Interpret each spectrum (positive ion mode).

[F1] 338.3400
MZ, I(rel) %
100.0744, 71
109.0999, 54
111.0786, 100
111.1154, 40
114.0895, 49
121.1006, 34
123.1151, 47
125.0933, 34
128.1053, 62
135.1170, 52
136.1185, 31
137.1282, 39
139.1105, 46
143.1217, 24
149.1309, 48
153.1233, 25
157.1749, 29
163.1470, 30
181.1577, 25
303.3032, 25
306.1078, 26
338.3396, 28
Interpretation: The ion is C22H44NO+. This scan alone may not settle the call. Elutes at 1008 s. Collision energy 24.6.

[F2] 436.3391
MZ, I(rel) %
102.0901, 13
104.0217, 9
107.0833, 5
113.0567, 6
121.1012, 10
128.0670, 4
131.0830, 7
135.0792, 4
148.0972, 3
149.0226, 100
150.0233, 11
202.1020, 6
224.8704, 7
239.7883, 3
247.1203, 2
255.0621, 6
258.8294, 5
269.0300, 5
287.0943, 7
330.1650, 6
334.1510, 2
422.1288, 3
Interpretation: Tentative composition C26H46NO4+. Elutes at 1008 s. Collision energy 32.
Assigned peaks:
- m/z 149.0226 C8H5O3+
- m/z 121.1012 C9H13+
- m/z 102.0901 C5H12NO+

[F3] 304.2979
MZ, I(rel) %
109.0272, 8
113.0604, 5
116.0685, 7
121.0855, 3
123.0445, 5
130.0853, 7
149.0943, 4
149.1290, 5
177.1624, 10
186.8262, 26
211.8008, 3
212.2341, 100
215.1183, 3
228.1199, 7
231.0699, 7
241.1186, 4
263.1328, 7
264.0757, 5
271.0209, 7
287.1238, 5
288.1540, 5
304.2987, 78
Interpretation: Tentative composition C21H38N+. Some main peaks are unassigned, so the spectrum may be mixed. Elutes at 1014 s. Collision energy 22.

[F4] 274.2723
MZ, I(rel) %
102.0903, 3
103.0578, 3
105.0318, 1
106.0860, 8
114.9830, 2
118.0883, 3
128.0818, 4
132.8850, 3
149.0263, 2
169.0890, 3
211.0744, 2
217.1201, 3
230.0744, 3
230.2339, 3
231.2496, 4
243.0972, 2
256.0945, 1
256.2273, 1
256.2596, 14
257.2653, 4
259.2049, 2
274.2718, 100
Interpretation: Tentative composition C16H36NO2+. Elutes at 1015 s. Collision energy 19.

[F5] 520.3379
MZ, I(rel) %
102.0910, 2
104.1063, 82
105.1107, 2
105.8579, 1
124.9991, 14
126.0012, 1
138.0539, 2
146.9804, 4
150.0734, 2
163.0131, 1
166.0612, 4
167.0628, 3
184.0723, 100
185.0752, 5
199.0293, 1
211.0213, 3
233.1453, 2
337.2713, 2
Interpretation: Ion C26H51NO7P+, likely [M+H]+ of C26H50NO7P; structure open. Elutes at 1017 s. Collision energy 39.
Assigned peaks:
- m/z 184.0723 C5H15NO4P+
- m/z 124.9991 C2H6O4P+
- m/z 104.1063 C5H14NO+

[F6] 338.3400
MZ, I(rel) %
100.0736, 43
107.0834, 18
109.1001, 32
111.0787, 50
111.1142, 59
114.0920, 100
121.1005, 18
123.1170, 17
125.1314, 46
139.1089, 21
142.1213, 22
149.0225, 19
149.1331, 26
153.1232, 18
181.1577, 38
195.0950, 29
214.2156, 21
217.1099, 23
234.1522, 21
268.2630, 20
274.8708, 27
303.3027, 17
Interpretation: The ion is C22H44NO+. This scan alone may not settle the call. Some main peaks are unassigned, so the spectrum may be mixed. Elutes at 1017 s. Collision energy 24.6.

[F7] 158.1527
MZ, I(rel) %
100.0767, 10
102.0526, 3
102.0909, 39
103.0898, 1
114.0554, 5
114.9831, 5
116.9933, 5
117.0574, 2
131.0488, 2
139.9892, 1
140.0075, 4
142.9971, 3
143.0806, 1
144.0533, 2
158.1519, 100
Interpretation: Tentative composition C9H20NO+. Elutes at 1019 s. Collision energy 10.
Assigned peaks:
- m/z 158.1519 C9H20NO+ precursor
- m/z 102.0909 C5H12NO+ loss of C4H8

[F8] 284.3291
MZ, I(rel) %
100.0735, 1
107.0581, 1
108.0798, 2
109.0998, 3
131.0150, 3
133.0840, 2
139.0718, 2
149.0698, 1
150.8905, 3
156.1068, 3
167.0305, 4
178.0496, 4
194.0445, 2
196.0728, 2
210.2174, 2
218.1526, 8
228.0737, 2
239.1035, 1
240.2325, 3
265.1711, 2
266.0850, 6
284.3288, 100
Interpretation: No confident match or formula. Elutes at 1023 s. Collision energy 20.

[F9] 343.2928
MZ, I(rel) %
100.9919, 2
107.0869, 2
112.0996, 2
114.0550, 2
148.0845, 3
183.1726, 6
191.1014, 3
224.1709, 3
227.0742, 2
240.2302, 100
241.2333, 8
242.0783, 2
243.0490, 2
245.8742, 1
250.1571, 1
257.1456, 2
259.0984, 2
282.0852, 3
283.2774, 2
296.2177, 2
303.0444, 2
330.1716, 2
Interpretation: Formula candidates: C19H39N2O3+ (score 0.16, explains 31%). Elutes at 1024 s. Collision energy 25.

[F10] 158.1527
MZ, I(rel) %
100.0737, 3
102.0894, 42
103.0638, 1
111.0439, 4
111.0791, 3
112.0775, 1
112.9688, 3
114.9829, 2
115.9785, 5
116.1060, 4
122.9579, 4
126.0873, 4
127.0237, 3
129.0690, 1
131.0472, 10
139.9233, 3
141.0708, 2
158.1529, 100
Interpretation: Tentative composition C9H20NO+. Elutes at 1027 s. Collision energy 10.

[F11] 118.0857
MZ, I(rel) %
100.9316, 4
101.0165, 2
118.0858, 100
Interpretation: Tentative composition C5H12NO2+. This scan alone may not settle the call. Elutes at 1078 s. Collision energy 7.

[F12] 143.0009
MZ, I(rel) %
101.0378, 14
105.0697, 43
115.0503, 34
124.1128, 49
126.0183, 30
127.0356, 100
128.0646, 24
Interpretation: Unknown. Elutes at 1185 s. Collision energy 9.

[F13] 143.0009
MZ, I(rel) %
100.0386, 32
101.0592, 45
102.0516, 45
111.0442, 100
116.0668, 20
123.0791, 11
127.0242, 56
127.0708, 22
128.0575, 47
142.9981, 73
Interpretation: No annotation. Elutes at 1364 s. Collision energy 9.

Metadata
Source: Homo sapiens
Instrument: Agilent 6550 QTOF
This injection: material: follicular fluid; clinical group: unexplained infertility; method: RPLC positive mode; fertility status: UI; sample source: Follicular fluid
Dataset: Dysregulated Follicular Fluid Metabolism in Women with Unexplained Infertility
